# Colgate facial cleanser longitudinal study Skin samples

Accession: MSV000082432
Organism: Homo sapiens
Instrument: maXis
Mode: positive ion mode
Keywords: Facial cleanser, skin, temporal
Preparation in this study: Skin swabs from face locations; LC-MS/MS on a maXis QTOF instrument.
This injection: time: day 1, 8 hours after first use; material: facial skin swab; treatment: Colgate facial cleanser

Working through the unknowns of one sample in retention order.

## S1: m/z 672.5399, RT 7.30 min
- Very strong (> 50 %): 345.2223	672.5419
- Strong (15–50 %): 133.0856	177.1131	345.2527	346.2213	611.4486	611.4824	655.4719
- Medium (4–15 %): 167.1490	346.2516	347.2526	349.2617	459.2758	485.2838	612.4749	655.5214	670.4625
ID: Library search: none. Formula candidates: C38H74NO8+ 0.28.

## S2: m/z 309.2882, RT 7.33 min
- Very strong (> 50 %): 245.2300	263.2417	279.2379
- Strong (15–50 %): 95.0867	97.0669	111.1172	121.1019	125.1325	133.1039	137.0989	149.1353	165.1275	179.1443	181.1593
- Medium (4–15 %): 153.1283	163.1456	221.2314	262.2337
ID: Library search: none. No formula scored well. Small ions: 165.1275 C11H17O+, 125.1325 C9H17+, 111.1172 C8H15+.

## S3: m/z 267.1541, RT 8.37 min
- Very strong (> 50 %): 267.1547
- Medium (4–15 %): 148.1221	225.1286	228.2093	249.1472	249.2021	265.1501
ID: Ion formula probably C13H24NaO4+. This scan alone may not settle the call.

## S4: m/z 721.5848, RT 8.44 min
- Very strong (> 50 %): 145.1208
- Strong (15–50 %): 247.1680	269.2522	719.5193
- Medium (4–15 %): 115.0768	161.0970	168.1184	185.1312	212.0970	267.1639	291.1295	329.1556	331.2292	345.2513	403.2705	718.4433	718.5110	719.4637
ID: Ion formula probably C40H81O10+. This scan alone may not settle the call.

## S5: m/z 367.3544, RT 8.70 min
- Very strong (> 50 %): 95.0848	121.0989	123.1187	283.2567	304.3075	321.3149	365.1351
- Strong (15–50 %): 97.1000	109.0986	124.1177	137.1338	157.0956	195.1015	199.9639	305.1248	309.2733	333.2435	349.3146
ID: Ion formula probably C24H47O2+. This scan alone may not settle the call. Much of the strong signal is not assigned to this ion.

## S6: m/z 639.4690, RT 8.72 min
- Very strong (> 50 %): 117.0897 [C6H13O2+]	157.1214 [C9H17O2+]	175.1318 [C9H19O3+]
- Strong (15–50 %): 99.0806 [C6H11O+]	115.0767	215.1624 [C12H23O3+]	233.1743 [C12H25O4+]	291.2144 [C15H31O5+]
- Medium (4–15 %): 101.0955 [C6H13O+]	127.1141	159.1403	161.1142	173.1169 [C9H17O3+]	217.1579 [C15H21O+]	277.1918 [C21H25+]	349.2596	367.2711	407.2923
ID: Ion C33H67O11+, likely [M+H]+ of C33H66O11; structure open. Estimated probability 0.70.

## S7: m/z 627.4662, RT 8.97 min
- Very strong (> 50 %): 115.1110 [C7H15O+]	173.1540
- Strong (15–50 %): 117.0898 [C6H13O2+]	175.1327 [C9H19O3+]	231.1957 [C13H27O3+]	233.1741 [C12H25O4+]	291.2137 [C15H31O5+]
- Medium (4–15 %): 101.0952 [C6H13O+]	116.1185	174.1573	214.1535	243.1749	289.2376 [C16H33O4+]	307.2439 [C16H35O5+]	349.2551 [C18H37O6+]	371.2358	407.2947 [C21H43O7+]	465.3407 [C24H49O8+ (loss of C8H18O3)]
ID: Ion formula probably C32H67O11+. Estimated probability 0.59.

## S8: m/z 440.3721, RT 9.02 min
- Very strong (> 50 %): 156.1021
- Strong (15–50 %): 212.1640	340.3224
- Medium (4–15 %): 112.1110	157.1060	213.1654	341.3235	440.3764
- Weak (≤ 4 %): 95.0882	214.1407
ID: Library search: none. No formula scored well. Small ions: 156.1021 C8H14NO2+, 112.1110 C7H14N+.
